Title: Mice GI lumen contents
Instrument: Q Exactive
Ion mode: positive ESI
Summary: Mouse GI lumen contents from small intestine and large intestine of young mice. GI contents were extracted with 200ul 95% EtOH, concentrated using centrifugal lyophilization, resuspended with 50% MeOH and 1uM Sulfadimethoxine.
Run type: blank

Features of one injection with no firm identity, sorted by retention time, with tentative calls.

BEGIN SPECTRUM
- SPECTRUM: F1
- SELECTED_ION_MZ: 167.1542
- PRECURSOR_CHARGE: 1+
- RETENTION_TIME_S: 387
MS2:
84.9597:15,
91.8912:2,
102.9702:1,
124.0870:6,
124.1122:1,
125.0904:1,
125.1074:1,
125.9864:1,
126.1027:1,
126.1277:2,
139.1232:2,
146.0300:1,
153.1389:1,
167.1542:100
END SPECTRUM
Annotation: Tentative composition C10H19N2+. This spectrum alone may not be enough to confirm it.

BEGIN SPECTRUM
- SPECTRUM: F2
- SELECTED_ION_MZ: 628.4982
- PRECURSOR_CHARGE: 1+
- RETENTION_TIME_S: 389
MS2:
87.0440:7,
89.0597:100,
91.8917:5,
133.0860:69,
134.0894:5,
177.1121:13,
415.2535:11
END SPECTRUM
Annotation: [M+NH4]+ of C32H66O10; a weak lead is CCCCCCCCCCCCCCOCCOCCOCCOCCOCCOCCOCCOCCOCCO or something close to it. Class: Organooxygen compounds.
Peak assignments: 87.0440 = C4H7O2+; 89.0597 = C4H9O2+; 133.0860 = C6H13O3+; 177.1121 = C8H17O4+; 415.2535 = C18H39O10+
Candidates for C32H66O10 [M+NH4]+, with the chance of each: CCCCCCCCCCCCCCOCCOCCOCCOCCOCCOCCOCCOCCOCCO (0.65); not listed (0.35)

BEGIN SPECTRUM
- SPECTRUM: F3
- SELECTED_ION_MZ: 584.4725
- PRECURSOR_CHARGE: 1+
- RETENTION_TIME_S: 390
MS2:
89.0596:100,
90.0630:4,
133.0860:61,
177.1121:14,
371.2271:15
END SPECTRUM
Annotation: [M+NH4]+ of C30H62O9; a weak lead is CCCCCCCCCCCCCCOCCOCCOCCOCCOCCOCCOCCOCCO or something close to it.
Peak assignments: 89.0596 = C4H9O2+; 133.0860 = C6H13O3+; 177.1121 = C8H17O4+; 371.2271 = C16H35O9+
Candidates for C30H62O9 [M+NH4]+, with the chance of each: CCCCCCCCCCCCCCOCCOCCOCCOCCOCCOCCOCCOCCO (0.60); not listed (0.40)

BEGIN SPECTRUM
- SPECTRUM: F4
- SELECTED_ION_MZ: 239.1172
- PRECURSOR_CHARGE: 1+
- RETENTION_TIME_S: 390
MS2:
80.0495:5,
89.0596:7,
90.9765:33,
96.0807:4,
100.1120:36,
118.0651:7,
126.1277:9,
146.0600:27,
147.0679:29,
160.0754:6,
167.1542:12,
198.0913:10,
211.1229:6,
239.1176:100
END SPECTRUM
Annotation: Composition C15H15N2O+; not identified further. This scan alone may not settle the call.

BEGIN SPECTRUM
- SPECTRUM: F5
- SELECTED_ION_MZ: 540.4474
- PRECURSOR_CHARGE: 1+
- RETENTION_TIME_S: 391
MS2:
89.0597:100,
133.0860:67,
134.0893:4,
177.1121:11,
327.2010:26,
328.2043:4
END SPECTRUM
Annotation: [M+NH4]+ of C28H58O8; a weak lead is CCCCCCCCCCCCCCOCCOCCOCCOCCOCCOCCOCCO or something close to it. Class: Organooxygen compounds.
Peak assignments: 327.2010 = C14H31O8+
Candidates for C28H58O8 [M+NH4]+, with the chance of each: CCCCCCCCCCCCCCOCCOCCOCCOCCOCCOCCOCCO (0.60); not listed (0.40)

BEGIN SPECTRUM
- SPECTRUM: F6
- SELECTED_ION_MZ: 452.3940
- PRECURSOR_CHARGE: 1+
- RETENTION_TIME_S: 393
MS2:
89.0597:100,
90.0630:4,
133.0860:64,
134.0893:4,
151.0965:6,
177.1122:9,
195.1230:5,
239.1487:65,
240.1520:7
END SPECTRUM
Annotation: [M+NH4]+ of C24H50O6; probably CCCCCCCCCCCCCCOCCOCCOCCOCCOCCO or a near isomer. Class: Organooxygen compounds.
Peak assignments: 151.0965 = C6H15O4+; 195.1230 = C8H19O5+; 239.1487 = C10H23O6+
Candidates for C24H50O6 [M+NH4]+, with the chance of each: CCCCCCCCCCCCCCOCCOCCOCCOCCOCCO (0.75); not listed (0.25)

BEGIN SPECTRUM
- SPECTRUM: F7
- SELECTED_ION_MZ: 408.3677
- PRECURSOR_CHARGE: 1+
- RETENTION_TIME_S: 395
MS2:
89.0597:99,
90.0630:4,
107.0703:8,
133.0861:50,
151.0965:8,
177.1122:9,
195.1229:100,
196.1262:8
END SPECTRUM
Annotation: [M+NH4]+ of C22H46O5; a weak lead is 2-[2-[2-(2-tetradecoxyethoxy)ethoxy]ethoxy]ethanol, CCCCCCCCCCCCCCOCCOCCOCCOCCO or something close to it.
Peak assignments: 107.0703 = C4H11O3+; 151.0965 = C6H15O4+; 195.1229 = C8H19O5+
Candidates for C22H46O5 [M+NH4]+, with the chance of each: 2-[2-[2-(2-tetradecoxyethoxy)ethoxy]ethoxy]ethanol, CCCCCCCCCCCCCCOCCOCCOCCOCCO (0.64); not listed (0.36)

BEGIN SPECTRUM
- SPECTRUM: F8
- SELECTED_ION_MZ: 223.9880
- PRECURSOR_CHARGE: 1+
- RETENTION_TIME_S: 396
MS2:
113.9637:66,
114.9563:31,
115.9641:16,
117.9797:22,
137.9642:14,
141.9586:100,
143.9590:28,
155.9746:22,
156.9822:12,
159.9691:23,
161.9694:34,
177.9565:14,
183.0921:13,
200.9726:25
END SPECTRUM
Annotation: Likely inorganic or metal-containing ion.

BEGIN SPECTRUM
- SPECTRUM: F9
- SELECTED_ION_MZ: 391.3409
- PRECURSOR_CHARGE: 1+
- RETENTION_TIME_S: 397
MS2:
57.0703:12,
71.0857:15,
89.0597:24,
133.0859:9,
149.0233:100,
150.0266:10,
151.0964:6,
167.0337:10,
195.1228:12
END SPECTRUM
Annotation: Tentative composition C22H47O5+.

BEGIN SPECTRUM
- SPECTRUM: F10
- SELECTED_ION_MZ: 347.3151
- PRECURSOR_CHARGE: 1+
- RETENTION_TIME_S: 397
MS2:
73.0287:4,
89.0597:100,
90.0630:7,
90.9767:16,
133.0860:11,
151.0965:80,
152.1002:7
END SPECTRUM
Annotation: [M+H]+ of C20H42O4; probably 2-[2-(2-tetradecoxyethoxy)ethoxy]ethanol, CCCCCCCCCCCCCCOCCOCCOCCO or a near isomer.
Peak assignments: 73.0287 = C3H5O2+; 151.0965 = C6H15O4+
Candidates for C20H42O4 [M+H]+, with the chance of each: 2-[2-(2-tetradecoxyethoxy)ethoxy]ethanol, CCCCCCCCCCCCCCOCCOCCOCCO (0.74); not listed (0.26)

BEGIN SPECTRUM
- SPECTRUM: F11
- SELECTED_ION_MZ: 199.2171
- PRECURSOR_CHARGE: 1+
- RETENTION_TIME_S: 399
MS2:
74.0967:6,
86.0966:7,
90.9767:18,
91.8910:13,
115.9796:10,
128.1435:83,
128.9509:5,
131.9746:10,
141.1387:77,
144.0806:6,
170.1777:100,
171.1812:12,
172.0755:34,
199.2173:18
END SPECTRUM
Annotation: By mass alone: 141.1387 C8H17N2+, 128.1435 C8H18N+, 86.0966 C5H12N+, 74.0967 C4H12N+. Tentative formulas, best first: C12H27N2+ (46% of fragment height).

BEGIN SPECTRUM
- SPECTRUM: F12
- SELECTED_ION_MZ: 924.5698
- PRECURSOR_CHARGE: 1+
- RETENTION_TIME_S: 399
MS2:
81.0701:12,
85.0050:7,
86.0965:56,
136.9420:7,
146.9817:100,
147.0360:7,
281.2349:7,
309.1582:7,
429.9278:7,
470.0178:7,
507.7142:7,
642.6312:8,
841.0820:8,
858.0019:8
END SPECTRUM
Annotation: Tentative composition C51H84NNaO10P+. Another ion of the same compound would help confirm this.
Peak assignments: 81.0701 = C6H9+; 86.0965 = C5H12N+; 146.9817 = C2H5NaO4P+; 309.1582 = C15H27NaO3P+

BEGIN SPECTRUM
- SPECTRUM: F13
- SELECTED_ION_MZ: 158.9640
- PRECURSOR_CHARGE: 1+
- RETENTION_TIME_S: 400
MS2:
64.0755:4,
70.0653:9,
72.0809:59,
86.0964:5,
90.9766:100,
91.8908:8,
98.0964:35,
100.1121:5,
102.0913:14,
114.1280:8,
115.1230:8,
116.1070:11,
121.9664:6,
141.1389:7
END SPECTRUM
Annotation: Likely inorganic or metal-containing ion. This scan alone may not settle the call.

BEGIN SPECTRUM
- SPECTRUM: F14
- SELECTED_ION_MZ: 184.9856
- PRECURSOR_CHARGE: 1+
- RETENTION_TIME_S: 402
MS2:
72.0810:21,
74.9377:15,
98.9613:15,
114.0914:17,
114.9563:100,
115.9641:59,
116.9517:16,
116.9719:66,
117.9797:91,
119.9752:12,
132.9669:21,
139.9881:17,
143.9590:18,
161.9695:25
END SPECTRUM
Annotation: Likely inorganic or metal-containing ion. This scan alone may not settle the call.

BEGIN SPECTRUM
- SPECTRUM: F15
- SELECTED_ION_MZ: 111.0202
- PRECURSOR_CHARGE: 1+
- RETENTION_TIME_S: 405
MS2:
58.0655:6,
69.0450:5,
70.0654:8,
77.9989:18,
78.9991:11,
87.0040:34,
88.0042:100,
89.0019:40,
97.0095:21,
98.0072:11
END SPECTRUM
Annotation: Unknown.

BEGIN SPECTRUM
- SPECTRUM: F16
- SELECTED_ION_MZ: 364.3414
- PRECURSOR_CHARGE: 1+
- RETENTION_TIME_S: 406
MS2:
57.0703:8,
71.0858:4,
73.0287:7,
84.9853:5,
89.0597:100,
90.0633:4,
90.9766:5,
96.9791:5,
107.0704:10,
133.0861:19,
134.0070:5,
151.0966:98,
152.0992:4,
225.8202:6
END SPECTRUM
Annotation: [M+NH4]+ of C20H42O4; a weak lead is 2-[2-(2-tetradecoxyethoxy)ethoxy]ethanol, CCCCCCCCCCCCCCOCCOCCOCCO or something close to it. Class: Organooxygen compounds.
Peak assignments: 57.0703 = C4H9+; 71.0858 = C5H11+; 73.0287 = C3H5O2+; 107.0704 = C4H11O3+; 151.0966 = C6H15O4+
Candidates for C20H42O4 [M+NH4]+, with the chance of each: 2-[2-(2-tetradecoxyethoxy)ethoxy]ethanol, CCCCCCCCCCCCCCOCCOCCOCCO (0.58); not listed (0.42)

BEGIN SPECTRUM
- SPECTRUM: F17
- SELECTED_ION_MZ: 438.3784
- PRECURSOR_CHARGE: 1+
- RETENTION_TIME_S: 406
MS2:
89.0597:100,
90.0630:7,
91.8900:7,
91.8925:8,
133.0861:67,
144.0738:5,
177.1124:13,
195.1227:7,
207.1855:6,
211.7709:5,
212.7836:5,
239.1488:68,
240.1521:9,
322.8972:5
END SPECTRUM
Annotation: Ion C23H52NO6+, likely [M+NH4]+ of C23H48O6; structure open. Class: Organooxygen compounds.
Peak assignments: 195.1227 = C8H19O5+; 239.1488 = C10H23O6+
Candidates for C23H48O6 [M+NH4]+, with the chance of each: 2-[2-[2-[2-(2-tridecoxyethoxy)ethoxy]ethoxy]ethoxy]ethanol, CCCCCCCCCCCCCOCCOCCOCCOCCOCCO (0.13); CCCCCCCCCCCC(C)OCCOCCOCCOCCOCCO (in silico) (0.08); CCCCCCCC(CCCCC)OCCOCCOCCOCCOCCO (0.03); not listed (0.76)

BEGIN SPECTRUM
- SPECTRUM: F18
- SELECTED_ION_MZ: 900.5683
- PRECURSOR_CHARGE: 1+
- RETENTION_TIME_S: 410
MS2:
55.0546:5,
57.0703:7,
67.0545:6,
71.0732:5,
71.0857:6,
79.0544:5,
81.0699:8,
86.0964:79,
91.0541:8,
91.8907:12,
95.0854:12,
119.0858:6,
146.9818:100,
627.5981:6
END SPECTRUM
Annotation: Tentative composition C49H84NNaO10P+. Another ion of the same compound would help confirm this.
Peak assignments: 55.0546 = C4H7+; 57.0703 = C4H9+; 67.0545 = C5H7+; 71.0857 = C5H11+; 79.0544 = C6H7+; 81.0699 = C6H9+; 86.0964 = C5H12N+; 91.0541 = C7H7+; 95.0854 = C7H11+; 119.0858 = C9H11+; 146.9818 = C2H5NaO4P+

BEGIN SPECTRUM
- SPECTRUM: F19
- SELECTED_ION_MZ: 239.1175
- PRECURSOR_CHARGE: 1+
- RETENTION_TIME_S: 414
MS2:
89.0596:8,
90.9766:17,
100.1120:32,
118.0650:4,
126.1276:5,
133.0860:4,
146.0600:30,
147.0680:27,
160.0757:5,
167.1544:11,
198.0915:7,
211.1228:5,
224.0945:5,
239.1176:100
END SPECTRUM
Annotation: Ion C15H15N2O+, likely [M+H]+ of C15H14N2O; structure open. This scan alone may not settle the call.
Peak assignments: 118.0650 = C8H8N+; 146.0600 = C9H8NO+; 147.0680 = C9H9NO+•; 160.0757 = C10H10NO+; 198.0915 = C13H12NO+; 211.1228 = C14H15N2+; 224.0945 = C14H12N2O+•; 239.1176 = precursor
Candidates for C15H14N2O [M+H]+, with the chance of each: 1-methyl-3-(pyridin-4-ylmethyl)-3H-indol-2-one, CN1C(=O)C(Cc2ccncc2)c2ccccc21 (0.09); 1-methyl-3-(pyridin-3-ylmethyl)-3H-indol-2-one, CN1C(=O)C(Cc2cccnc2)c2ccccc21 (0.03); not listed (0.88)

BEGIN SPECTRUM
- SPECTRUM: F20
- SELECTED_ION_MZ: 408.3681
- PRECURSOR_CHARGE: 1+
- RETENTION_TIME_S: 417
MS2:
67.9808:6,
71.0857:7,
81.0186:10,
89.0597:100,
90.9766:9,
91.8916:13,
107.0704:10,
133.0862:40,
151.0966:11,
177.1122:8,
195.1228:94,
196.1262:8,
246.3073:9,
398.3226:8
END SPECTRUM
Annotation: [M+NH4]+ of C22H46O5; a weak lead is 2-[2-[2-(2-tetradecoxyethoxy)ethoxy]ethoxy]ethanol, CCCCCCCCCCCCCCOCCOCCOCCOCCO or something close to it. Class: Organooxygen compounds.
Peak assignments: 71.0857 = C5H11+; 81.0186 = CH5O4+; 107.0704 = C4H11O3+; 151.0966 = C6H15O4+; 195.1228 = C8H19O5+
Candidates for C22H46O5 [M+NH4]+, with the chance of each: 2-[2-[2-(2-tetradecoxyethoxy)ethoxy]ethoxy]ethanol, CCCCCCCCCCCCCCOCCOCCOCCOCCO (0.63); not listed (0.37)

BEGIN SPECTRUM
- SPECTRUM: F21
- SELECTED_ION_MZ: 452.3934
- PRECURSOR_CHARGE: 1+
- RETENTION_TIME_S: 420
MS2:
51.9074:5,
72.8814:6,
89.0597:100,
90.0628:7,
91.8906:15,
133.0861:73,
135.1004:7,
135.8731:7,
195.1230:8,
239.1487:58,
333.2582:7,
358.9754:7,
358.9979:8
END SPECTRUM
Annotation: [M+NH4]+ of C24H50O6; probably CCCCCCCCCCCCCCOCCOCCOCCOCCOCCO or a near isomer. Class: Organooxygen compounds.
Peak assignments: 195.1230 = C8H19O5+; 239.1487 = C10H23O6+
Candidates for C24H50O6 [M+NH4]+, with the chance of each: CCCCCCCCCCCCCCOCCOCCOCCOCCOCCO (0.72); not listed (0.28)

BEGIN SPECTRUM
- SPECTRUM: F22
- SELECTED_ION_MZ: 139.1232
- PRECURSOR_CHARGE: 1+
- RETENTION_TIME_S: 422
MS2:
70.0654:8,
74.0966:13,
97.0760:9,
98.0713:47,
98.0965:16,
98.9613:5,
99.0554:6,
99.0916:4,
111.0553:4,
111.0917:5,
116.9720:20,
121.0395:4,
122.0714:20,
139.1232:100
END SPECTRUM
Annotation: Tentative composition C8H15N2+. This spectrum alone may not be enough to confirm it.

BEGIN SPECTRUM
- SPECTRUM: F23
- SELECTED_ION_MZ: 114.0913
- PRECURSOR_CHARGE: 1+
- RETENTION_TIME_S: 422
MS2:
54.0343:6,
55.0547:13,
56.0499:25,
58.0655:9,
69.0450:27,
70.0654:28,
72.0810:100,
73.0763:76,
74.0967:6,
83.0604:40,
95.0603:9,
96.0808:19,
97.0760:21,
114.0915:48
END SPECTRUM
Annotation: Ion C6H12NO+, likely [M+H]+ of C6H11NO; structure open.
Peak assignments: 54.0343 = C3H4N+; 55.0547 = C4H7+; 56.0499 = C3H6N+; 58.0655 = C3H8N+; 70.0654 = C4H8N+; 72.0810 = C4H10N+; 96.0808 = C6H10N+; 114.0915 = precursor

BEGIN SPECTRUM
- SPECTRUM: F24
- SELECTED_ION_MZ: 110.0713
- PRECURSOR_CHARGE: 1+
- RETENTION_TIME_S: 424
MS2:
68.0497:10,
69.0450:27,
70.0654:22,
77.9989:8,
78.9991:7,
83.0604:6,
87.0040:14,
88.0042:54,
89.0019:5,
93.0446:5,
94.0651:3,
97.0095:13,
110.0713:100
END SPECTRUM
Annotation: Composition C5H8N3+; not identified further.

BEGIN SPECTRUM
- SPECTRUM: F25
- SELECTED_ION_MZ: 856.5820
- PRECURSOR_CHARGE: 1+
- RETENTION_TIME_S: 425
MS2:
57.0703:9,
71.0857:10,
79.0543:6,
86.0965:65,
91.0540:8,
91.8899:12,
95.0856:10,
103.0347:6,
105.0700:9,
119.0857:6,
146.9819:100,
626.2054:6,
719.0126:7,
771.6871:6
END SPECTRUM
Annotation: Likely the lipid PC 40:6 (C48H84NO8P, [M+Na]+).
Peak assignments: 57.0703 = C4H9+; 71.0857 = C5H11+; 79.0543 = C6H7+; 86.0965 = C5H12N+; 91.0540 = C7H7+; 95.0856 = C7H11+; 105.0700 = C8H9+; 119.0857 = C9H11+; 146.9819 = C2H5NaO4P+

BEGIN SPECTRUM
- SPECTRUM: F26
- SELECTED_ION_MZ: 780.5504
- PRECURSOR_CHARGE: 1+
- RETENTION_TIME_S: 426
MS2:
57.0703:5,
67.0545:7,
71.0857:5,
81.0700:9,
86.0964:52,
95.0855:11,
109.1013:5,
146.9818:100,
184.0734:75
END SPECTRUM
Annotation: Tentative composition C44H79NO8P+.
Peak assignments: 57.0703 = C4H9+; 67.0545 = C5H7+; 71.0857 = C5H11+; 81.0700 = C6H9+; 86.0964 = C5H12N+; 95.0855 = C7H11+; 109.1013 = C8H13+; 184.0734 = C5H15NO4P+

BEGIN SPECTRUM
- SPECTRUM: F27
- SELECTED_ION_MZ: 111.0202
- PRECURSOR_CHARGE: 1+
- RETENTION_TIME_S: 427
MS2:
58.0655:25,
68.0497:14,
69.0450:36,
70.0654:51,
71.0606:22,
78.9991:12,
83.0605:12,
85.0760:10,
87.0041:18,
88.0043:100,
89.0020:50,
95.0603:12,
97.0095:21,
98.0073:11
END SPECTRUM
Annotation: Not annotated.

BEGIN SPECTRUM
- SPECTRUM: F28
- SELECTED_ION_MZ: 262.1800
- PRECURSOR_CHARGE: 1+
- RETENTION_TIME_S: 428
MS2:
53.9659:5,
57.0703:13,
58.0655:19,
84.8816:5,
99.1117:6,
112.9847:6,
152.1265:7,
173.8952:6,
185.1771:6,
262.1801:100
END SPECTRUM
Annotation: Ion C16H24NO2+, likely [M+H]+ of C16H23NO2; structure open.

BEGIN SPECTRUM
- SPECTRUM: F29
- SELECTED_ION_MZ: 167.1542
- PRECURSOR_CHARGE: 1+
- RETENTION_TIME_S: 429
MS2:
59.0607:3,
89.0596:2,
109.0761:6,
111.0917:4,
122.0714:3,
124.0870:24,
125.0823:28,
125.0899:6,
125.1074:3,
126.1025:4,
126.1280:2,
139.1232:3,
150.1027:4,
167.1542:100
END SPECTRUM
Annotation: Tentative composition C10H19N2+. This spectrum alone may not be enough to confirm it.
